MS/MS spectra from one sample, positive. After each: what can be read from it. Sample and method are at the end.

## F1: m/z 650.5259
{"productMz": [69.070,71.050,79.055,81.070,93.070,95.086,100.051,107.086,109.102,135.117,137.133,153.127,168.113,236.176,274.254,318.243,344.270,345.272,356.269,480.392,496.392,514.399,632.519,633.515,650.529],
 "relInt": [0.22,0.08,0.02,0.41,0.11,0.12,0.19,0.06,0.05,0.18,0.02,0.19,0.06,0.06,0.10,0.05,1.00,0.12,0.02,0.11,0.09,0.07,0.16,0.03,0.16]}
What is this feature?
Small ions: 168.113 C8H14N3O+, 109.102 C8H13+, 107.086 C8H11+, 95.086 C7H11+, 93.070 C7H9+, 81.070 C6H9+, 71.050 C4H7O+, 69.070 C5H9+. Observed at 6.4 min.

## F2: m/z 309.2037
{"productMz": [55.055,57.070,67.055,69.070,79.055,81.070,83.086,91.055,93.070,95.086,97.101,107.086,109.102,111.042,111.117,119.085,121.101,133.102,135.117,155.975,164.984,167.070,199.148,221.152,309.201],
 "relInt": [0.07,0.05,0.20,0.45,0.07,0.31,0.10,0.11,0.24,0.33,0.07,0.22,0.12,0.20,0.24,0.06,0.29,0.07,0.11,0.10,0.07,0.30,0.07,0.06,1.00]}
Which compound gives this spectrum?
Small ions: 111.117 C8H15+, 109.102 C8H13+, 107.086 C8H11+, 97.101 C7H13+, 95.086 C7H11+, 93.070 C7H9+, 91.055 C7H7+, 83.086 C6H11+, 81.070 C6H9+, 79.055 C6H7+, 69.070 C5H9+, 67.055 C5H7+, 57.070 C4H9+, 55.055 C4H7+. Observed at 6.5 min.

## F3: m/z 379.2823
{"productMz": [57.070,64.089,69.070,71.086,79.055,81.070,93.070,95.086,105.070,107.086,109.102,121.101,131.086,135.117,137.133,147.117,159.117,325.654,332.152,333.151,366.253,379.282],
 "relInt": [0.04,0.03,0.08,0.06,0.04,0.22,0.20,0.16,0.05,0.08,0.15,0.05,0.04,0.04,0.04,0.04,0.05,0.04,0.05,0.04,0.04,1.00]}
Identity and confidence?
Small ions: 159.117 C12H15+, 147.117 C11H15+, 137.133 C10H17+, 131.086 C10H11+, 109.102 C8H13+, 107.086 C8H11+, 105.070 C8H9+, 95.086 C7H11+, 93.070 C7H9+, 81.070 C6H9+, 79.055 C6H7+, 71.086 C5H11+, 69.070 C5H9+, 57.070 C4H9+. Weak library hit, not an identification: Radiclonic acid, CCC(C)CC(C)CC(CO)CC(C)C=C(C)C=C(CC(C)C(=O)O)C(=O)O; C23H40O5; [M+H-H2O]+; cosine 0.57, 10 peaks. Observed at 6.6 min.

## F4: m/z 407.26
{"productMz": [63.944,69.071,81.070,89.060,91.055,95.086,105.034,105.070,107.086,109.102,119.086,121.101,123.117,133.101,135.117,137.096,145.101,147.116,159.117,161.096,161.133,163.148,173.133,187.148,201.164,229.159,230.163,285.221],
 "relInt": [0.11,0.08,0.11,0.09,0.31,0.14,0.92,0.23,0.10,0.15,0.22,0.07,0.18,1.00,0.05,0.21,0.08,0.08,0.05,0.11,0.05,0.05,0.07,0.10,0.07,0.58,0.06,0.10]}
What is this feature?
Small ions: 173.133 C13H17+, 163.148 C12H19+, 161.133 C12H17+, 159.117 C12H15+, 147.116 C11H15+, 145.101 C11H13+, 137.096 C9H13O+, 119.086 C9H11+, 109.102 C8H13+, 107.086 C8H11+, 105.070 C8H9+, 95.086 C7H11+, 91.055 C7H7+, 89.060 C4H9O2+, 81.070 C6H9+, 69.071 C5H9+. Observed at 6.7 min.

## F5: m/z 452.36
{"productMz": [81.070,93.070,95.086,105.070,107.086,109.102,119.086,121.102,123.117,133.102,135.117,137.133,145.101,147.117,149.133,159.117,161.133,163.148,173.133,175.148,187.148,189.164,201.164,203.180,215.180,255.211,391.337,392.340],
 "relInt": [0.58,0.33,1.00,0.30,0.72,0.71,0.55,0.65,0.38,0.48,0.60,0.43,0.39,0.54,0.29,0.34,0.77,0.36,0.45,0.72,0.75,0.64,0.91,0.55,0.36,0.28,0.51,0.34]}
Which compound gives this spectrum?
[M+H-H2O]+ of C31H48O3; best candidate, uncertain: methyl betulonate, C=C(C)C1CCC2(C(=O)OC)CCC3(C)C(CCC4C5(C)CCC(=O)C(C)(C)C5CCC43C)C12. Likely class: Prenol lipids. The selected precursor is its M+1 isotope peak. Observed at 6.7 min.

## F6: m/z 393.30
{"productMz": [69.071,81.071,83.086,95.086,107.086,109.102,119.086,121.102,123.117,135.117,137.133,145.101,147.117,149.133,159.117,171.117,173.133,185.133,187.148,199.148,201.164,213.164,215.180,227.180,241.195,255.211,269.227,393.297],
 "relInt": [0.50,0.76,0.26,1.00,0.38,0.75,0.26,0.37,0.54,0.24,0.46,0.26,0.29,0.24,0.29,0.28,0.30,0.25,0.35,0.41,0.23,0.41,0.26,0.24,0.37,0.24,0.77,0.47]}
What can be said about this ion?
Small ions: 173.133 C13H17+, 171.117 C13H15+, 159.117 C12H15+, 149.133 C11H17+, 147.117 C11H15+, 145.101 C11H13+, 137.133 C10H17+, 119.086 C9H11+, 109.102 C8H13+, 107.086 C8H11+, 95.086 C7H11+, 83.086 C6H11+, 81.071 C6H9+, 69.071 C5H9+. Observed at 6.9 min.

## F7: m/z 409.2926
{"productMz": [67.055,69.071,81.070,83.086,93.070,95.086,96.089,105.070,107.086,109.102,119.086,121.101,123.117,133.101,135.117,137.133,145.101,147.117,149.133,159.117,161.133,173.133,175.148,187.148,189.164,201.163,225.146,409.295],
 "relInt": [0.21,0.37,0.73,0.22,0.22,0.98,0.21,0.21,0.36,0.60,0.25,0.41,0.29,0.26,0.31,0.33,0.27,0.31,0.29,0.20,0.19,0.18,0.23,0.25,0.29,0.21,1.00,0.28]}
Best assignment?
Small ions: 173.133 C13H17+, 161.133 C12H17+, 159.117 C12H15+, 149.133 C11H17+, 147.117 C11H15+, 145.101 C11H13+, 137.133 C10H17+, 119.086 C9H11+, 109.102 C8H13+, 107.086 C8H11+, 105.070 C8H9+, 95.086 C7H11+, 93.070 C7H9+, 83.086 C6H11+, 81.070 C6H9+, 69.071 C5H9+, 67.055 C5H7+. Observed at 6.9 min.

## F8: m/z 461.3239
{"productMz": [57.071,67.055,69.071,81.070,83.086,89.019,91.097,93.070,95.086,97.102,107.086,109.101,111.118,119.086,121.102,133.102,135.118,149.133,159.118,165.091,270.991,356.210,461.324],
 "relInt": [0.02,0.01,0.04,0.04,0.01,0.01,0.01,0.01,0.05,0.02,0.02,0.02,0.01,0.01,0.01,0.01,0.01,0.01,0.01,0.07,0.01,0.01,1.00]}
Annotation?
Small ions: 149.133 C11H17+, 119.086 C9H11+, 109.101 C8H13+, 107.086 C8H11+, 97.102 C7H13+, 95.086 C7H11+, 93.070 C7H9+, 83.086 C6H11+, 81.070 C6H9+, 69.071 C5H9+, 67.055 C5H7+, 57.071 C4H9+. Observed at 7.3 min.

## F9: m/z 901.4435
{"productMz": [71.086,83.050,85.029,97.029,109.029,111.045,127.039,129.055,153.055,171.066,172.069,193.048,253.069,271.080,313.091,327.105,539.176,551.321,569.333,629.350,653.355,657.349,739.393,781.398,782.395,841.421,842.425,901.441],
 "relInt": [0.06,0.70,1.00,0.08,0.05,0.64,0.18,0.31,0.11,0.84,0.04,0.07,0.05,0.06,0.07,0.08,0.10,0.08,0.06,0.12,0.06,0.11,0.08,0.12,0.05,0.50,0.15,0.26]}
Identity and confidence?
Small ions: 153.055 C8H9O3+, 129.055 C6H9O3+, 127.039 C6H7O3+, 111.045 C6H7O2+, 109.029 C6H5O2+, 97.029 C5H5O2+, 85.029 C4H5O2+, 83.050 C5H7O+, 71.086 C5H11+. Observed at 7.3 min.

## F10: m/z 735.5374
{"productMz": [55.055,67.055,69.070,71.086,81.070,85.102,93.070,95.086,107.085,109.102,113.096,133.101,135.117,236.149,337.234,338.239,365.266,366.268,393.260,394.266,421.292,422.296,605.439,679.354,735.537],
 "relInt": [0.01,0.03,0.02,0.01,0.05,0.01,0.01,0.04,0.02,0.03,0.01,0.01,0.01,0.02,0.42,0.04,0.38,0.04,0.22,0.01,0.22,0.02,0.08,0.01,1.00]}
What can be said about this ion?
Small ions: 109.102 C8H13+, 95.086 C7H11+, 81.070 C6H9+, 69.070 C5H9+, 67.055 C5H7+. Observed at 7.4 min.

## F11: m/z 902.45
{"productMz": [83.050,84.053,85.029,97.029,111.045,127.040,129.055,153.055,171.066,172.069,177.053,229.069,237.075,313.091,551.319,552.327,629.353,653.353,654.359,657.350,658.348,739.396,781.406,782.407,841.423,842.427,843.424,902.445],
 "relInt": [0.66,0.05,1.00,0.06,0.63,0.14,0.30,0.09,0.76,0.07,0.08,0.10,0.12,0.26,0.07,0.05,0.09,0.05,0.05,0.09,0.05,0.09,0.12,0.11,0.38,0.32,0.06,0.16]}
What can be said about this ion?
Small ions: 153.055 C8H9O3+, 129.055 C6H9O3+, 127.040 C6H7O3+, 111.045 C6H7O2+, 97.029 C5H5O2+, 85.029 C4H5O2+. Observed at 7.4 min.

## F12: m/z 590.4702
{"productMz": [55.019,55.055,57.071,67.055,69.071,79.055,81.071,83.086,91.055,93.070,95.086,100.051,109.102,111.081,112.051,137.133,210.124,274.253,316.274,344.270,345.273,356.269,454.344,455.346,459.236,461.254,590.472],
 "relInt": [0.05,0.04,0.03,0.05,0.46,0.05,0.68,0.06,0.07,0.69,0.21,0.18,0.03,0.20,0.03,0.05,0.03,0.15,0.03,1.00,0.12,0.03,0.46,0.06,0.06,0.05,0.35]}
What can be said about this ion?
Small ions: 111.081 C7H11O+, 95.086 C7H11+, 93.070 C7H9+, 91.055 C7H7+, 83.086 C6H11+, 81.071 C6H9+, 69.071 C5H9+. Observed at 7.4 min.

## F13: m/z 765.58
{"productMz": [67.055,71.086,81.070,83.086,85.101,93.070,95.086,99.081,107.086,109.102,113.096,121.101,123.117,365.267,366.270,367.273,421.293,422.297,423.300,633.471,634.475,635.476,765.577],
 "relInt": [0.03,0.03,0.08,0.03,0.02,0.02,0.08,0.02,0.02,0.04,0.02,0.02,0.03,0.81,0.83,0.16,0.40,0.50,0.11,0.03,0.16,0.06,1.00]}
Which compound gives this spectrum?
Small ions: 109.102 C8H13+, 95.086 C7H11+, 81.070 C6H9+. Observed at 7.8 min.

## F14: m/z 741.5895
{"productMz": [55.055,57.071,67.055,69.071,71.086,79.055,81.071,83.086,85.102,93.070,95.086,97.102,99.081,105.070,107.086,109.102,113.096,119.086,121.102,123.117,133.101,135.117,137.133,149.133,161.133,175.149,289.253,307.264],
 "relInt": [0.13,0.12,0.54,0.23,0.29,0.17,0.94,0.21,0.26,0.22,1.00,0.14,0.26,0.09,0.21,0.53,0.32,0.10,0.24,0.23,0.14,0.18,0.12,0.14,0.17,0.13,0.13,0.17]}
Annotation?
Small ions: 161.133 C12H17+, 149.133 C11H17+, 137.133 C10H17+, 119.086 C9H11+, 113.096 C7H13O+, 109.102 C8H13+, 107.086 C8H11+, 105.070 C8H9+, 99.081 C6H11O+, 97.102 C7H13+, 95.086 C7H11+, 93.070 C7H9+, 85.102 C6H13+, 83.086 C6H11+, 81.071 C6H9+, 79.055 C6H7+, 71.086 C5H11+, 69.071 C5H9+, 67.055 C5H7+, 57.071 C4H9+, 55.055 C4H7+. Observed at 7.8 min.

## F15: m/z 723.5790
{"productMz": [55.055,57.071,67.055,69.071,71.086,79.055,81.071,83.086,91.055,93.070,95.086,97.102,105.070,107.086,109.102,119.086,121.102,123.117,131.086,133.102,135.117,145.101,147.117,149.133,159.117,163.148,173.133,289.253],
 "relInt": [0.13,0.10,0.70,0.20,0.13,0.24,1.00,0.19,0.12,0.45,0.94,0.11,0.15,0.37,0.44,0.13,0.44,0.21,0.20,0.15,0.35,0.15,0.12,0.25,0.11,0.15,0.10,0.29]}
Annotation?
Small ions: 173.133 C13H17+, 163.148 C12H19+, 159.117 C12H15+, 149.133 C11H17+, 147.117 C11H15+, 145.101 C11H13+, 131.086 C10H11+, 119.086 C9H11+, 109.102 C8H13+, 107.086 C8H11+, 105.070 C8H9+, 97.102 C7H13+, 95.086 C7H11+, 93.070 C7H9+, 91.055 C7H7+, 83.086 C6H11+, 81.071 C6H9+, 79.055 C6H7+, 71.086 C5H11+, 69.071 C5H9+, 67.055 C5H7+, 57.071 C4H9+, 55.055 C4H7+. Observed at 7.8 min.

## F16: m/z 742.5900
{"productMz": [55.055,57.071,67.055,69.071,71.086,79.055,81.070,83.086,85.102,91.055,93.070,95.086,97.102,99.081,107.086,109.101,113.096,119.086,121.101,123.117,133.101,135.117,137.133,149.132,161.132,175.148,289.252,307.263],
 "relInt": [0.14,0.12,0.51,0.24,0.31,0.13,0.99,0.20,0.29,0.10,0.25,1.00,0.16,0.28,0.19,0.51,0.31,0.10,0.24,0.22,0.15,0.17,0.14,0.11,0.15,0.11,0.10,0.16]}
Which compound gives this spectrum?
Small ions: 161.132 C12H17+, 149.132 C11H17+, 137.133 C10H17+, 119.086 C9H11+, 113.096 C7H13O+, 109.101 C8H13+, 107.086 C8H11+, 99.081 C6H11O+, 97.102 C7H13+, 95.086 C7H11+, 93.070 C7H9+, 91.055 C7H7+, 85.102 C6H13+, 83.086 C6H11+, 81.070 C6H9+, 79.055 C6H7+, 71.086 C5H11+, 69.071 C5H9+, 67.055 C5H7+, 57.071 C4H9+, 55.055 C4H7+. Observed at 7.8 min.

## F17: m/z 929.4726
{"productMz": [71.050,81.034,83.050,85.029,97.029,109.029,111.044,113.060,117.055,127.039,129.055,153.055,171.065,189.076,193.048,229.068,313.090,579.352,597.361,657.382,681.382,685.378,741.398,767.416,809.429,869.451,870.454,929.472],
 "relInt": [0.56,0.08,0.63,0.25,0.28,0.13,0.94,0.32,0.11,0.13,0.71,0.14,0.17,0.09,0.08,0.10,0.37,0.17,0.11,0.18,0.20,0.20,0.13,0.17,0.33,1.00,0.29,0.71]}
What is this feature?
Small ions: 129.055 C6H9O3+, 117.055 C5H9O3+, 113.060 C6H9O2+, 111.044 C6H7O2+, 109.029 C6H5O2+, 97.029 C5H5O2+, 85.029 C4H5O2+, 83.050 C5H7O+, 81.034 C5H5O+, 71.050 C4H7O+. Observed at 7.8 min.

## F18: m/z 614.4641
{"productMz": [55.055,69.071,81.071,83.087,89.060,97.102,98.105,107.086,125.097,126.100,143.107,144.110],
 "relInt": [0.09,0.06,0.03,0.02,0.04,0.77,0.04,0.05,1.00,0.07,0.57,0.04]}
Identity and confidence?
Small ions: 143.107 C8H15O2+, 125.097 C8H13O+, 97.102 C7H13+, 69.071 C5H9+. Observed at 7.9 min.

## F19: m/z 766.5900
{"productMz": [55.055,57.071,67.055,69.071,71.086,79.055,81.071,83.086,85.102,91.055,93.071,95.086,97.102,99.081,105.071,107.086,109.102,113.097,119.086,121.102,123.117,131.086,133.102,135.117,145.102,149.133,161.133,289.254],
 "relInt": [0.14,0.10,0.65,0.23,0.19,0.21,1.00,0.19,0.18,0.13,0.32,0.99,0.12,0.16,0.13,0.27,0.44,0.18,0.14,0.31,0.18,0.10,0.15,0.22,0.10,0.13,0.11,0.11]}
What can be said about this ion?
Small ions: 161.133 C12H17+, 149.133 C11H17+, 145.102 C11H13+, 131.086 C10H11+, 119.086 C9H11+, 113.097 C7H13O+, 109.102 C8H13+, 107.086 C8H11+, 105.071 C8H9+, 99.081 C6H11O+, 97.102 C7H13+, 95.086 C7H11+, 93.071 C7H9+, 91.055 C7H7+, 85.102 C6H13+, 83.086 C6H11+, 81.071 C6H9+, 79.055 C6H7+, 71.086 C5H11+, 69.071 C5H9+, 67.055 C5H7+, 57.071 C4H9+, 55.055 C4H7+. Observed at 8.0 min.

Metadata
Sample origin: Euphorbiaceae
Mass spectrometer: Q-Exactive Plus
Preparation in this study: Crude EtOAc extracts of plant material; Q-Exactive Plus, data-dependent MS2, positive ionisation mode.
Material: plant crude extract
Extract: ethyl acetate
Method: Q-Exactive Plus, ddMS2, positive mode
Setting: New Caledonia
Project: New Caledonian Euphorbiaceae part1
